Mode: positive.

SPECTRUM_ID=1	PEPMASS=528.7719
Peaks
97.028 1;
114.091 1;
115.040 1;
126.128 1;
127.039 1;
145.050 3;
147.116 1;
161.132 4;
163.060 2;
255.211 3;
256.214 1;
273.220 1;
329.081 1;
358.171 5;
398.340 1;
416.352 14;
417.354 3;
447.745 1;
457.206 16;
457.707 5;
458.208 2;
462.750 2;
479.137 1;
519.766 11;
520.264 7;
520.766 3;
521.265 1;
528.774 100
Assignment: Small ions: 126.128 C8H16N+. Formula: undetermined. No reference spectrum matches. RT = 3.5 min

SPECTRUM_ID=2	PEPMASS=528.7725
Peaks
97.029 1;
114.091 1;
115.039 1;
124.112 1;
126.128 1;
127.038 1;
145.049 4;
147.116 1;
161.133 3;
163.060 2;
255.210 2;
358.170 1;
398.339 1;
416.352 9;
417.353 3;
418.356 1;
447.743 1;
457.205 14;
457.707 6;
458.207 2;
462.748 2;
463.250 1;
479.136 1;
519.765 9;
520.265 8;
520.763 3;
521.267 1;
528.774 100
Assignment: Small ions: 126.128 C8H16N+, 124.112 C8H14N+, 115.039 C5H7O3+, 97.029 C5H5O2+. Formula: undetermined. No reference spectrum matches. RT = 3.5 min

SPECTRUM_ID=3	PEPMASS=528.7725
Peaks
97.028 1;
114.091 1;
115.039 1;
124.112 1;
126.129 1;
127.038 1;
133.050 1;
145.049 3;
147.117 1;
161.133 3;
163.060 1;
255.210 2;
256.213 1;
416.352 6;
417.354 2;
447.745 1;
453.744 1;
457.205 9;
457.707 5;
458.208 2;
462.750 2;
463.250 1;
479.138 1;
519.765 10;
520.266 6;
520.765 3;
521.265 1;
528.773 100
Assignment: Small ions: 126.129 C8H16N+, 124.112 C8H14N+, 115.039 C5H7O3+. Formula: undetermined. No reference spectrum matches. RT = 3.5 min

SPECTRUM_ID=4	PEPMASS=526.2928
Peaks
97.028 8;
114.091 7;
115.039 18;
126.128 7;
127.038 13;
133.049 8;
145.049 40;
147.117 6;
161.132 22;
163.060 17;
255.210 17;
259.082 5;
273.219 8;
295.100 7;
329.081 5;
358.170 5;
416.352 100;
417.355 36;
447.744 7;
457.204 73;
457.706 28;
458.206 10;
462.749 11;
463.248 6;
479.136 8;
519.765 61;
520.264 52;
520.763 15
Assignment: Small ions: 126.128 C8H16N+, 115.039 C5H7O3+. Formula: undetermined. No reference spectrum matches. RT = 3.5 min

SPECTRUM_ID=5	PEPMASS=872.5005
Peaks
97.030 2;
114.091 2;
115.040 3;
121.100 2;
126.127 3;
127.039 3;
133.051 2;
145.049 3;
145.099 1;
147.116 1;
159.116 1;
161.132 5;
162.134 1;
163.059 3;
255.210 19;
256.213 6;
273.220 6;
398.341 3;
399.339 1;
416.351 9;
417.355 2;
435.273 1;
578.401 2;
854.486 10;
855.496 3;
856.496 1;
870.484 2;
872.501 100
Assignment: [M+H]+ of C44H73NO16; a weak lead is CC1CCC2(NC1)OC1CC3C4CCC5CC(OC6OC(CO)C(OC7OC(CO)C(O)C(OC8OCC(O)C(O)C8O)C7O)C(O)C6O)CCC5(C)C4CCC3(C)C1C2C or something close to it. Class: Steroids and steroid derivatives. This scan alone may not settle the call. RT = 3.5 min.
Peak assignments: m/z 114.091 C6H12NO+ | m/z 115.040 C5H7O3+ | m/z 121.100 C9H13+ | m/z 126.127 C8H16N+ | m/z 127.039 C6H7O3+ | m/z 145.049 C6H9O4+ | m/z 159.116 C12H15+ | m/z 163.059 C6H11O5+ | m/z 273.220 C19H29O+ | m/z 398.341 C27H44NO+ | m/z 416.351 C27H46NO2+ | m/z 435.273 C25H39O6+ | m/z 854.486 C44H72NO15+ (H2O lost) | m/z 872.501 C44H74NO16+ precursor

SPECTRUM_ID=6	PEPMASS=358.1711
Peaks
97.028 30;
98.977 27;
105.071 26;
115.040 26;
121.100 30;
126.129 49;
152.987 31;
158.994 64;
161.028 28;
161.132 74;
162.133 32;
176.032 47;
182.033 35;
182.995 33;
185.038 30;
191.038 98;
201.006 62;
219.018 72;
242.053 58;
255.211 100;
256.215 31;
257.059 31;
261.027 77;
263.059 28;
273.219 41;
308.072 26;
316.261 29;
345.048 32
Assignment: Small ions: 126.129 C8H16N+. Formula: undetermined. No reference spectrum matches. RT = 3.6 min

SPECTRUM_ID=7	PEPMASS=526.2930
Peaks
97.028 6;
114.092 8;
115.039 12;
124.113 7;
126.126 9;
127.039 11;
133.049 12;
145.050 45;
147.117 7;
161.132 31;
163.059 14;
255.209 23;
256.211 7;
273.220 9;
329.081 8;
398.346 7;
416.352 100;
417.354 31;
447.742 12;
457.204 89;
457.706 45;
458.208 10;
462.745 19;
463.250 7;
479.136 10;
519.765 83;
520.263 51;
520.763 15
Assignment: Small ions: 126.126 C8H16N+, 124.113 C8H14N+, 115.039 C5H7O3+. Formula: undetermined. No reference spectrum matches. RT = 3.6 min

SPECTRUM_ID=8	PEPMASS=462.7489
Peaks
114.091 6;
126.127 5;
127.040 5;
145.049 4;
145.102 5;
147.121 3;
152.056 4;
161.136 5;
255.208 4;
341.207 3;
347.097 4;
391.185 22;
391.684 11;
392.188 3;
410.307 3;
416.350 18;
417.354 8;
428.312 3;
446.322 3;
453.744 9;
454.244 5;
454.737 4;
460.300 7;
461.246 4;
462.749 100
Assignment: Small ions: 145.102 C11H13+, 126.127 C8H16N+. Formula: undetermined. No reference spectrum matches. RT = 3.6 min

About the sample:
Species: Solanum lycopersicum
Acquired on: maXis
Study design: Untargeted LC-MS/MS metabolomics of dissected aerial tissues (leaf, stem, flower, fruit, petiole) of tomato, pepper and Bluewitch nightshade plants, to map metabolite distribution across plant parts for 3D imaging. Tissue types are compared within each species.
Sample: method: maXis QTOF, C18, positive mode; material: dead petiole
Study: 3D Nightshade MaXis
MassIVE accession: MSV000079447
